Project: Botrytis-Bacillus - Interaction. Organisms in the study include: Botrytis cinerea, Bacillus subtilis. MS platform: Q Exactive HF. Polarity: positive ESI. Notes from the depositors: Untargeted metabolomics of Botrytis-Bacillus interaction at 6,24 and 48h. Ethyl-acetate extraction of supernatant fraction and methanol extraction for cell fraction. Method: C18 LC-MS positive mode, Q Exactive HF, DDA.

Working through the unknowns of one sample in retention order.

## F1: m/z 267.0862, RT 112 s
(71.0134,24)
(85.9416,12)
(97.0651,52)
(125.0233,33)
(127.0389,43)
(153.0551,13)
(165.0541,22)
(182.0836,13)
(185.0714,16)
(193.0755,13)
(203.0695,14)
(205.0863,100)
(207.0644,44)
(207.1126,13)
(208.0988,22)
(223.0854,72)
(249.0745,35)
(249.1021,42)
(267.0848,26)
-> Tentative composition C13H15O6+.

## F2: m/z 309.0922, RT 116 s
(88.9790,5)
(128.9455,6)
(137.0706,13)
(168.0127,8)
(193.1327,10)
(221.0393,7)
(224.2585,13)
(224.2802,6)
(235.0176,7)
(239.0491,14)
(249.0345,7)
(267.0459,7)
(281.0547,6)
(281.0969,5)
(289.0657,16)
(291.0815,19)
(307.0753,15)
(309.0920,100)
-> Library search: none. No confident formula. Mass differences fit H2O to 291.0815, CO to 281.0969, C3H6 to 267.0459.

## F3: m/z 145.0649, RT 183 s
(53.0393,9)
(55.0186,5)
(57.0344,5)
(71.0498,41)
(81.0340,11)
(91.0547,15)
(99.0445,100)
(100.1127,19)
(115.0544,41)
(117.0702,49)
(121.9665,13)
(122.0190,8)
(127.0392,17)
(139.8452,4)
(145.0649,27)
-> Ion formula C10H9O+; adduct and structure open.

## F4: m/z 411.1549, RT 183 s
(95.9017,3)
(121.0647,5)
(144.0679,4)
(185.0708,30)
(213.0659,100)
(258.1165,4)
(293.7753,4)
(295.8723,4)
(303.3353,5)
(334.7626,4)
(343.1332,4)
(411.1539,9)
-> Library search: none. Formula candidates: C22H23N2O6+, score 0.61. If right, neutral C22H22N2O6, [M+H]+. If C22H23N2O6+: fragments: 213.0659 C12H9N2O2+, 185.0708 C11H9N2O+, 121.0647 C8H9O+.

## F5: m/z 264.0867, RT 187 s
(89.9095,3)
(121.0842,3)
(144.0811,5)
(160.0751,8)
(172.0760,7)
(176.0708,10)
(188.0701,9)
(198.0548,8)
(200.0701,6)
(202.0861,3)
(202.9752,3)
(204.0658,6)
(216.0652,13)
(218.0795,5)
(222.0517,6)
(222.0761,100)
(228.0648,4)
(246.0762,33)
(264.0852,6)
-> Ion C13H14NO5+, likely [M+H]+ of C13H13NO5; structure open. Estimated probability 0.72.
Peaks:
144.0811 = C10H10N+
160.0751 = C10H10NO+
172.0760 = C11H10NO+ (loss of C2H4O4)
176.0708 = C10H10NO2+ (loss of C3H4O3)
188.0701 = C11H10NO2+ (loss of C2H4O3)
198.0548 = C12H8NO2+ (loss of CH6O3)
200.0701 = C12H10NO2+ (loss of CH2O2 + H2O)
204.0658 = C11H10NO3+ (loss of C2H4O2)
216.0652 = C12H10NO3+ (loss of CH4O2)
222.0761 = C11H12NO4+ (loss of C2H2O)
246.0762 = C13H12NO4+ (loss of H2O)
264.0852 = C13H14NO5+ precursor

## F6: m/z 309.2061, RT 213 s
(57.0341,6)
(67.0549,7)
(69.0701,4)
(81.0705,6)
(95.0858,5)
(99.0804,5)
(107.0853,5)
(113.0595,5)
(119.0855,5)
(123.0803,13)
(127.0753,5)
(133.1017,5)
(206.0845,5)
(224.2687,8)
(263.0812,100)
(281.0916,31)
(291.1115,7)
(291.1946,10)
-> Tentative composition C18H29O4+. Another ion of the same compound would help confirm this. Much of the strong signal is not assigned to this ion.

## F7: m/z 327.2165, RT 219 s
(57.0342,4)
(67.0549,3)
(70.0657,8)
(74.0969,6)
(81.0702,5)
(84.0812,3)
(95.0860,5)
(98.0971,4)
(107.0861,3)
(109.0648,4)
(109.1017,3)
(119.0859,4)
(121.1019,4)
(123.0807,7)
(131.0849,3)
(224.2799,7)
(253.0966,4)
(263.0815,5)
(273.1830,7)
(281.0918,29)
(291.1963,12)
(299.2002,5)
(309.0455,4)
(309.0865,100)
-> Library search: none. No confident formula. Mass differences fit 2 H2O to 291.1963. By mass alone: 123.0807 C8H11O+, 95.0860 C7H11+, 74.0969 C4H12N+, 70.0657 C4H8N+.

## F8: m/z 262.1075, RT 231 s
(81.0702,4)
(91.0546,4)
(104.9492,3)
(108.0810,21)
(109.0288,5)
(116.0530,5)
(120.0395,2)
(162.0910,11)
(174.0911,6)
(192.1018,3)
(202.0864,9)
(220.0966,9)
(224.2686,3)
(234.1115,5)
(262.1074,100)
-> Tentative composition C14H16NO4+. Estimated probability 0.83.
Peaks:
81.0702 = C6H9+
91.0546 = C7H7+
108.0810 = C7H10N+
109.0288 = C6H5O2+
162.0910 = C10H12NO+
174.0911 = C11H12NO+ (loss of C3H4O3)
192.1018 = C11H14NO2+ (loss of C3H2O2)
202.0864 = C12H12NO2+ (loss of C2H4O2)
220.0966 = C12H14NO3+ (loss of C2H2O)
262.1074 = C14H16NO4+ precursor
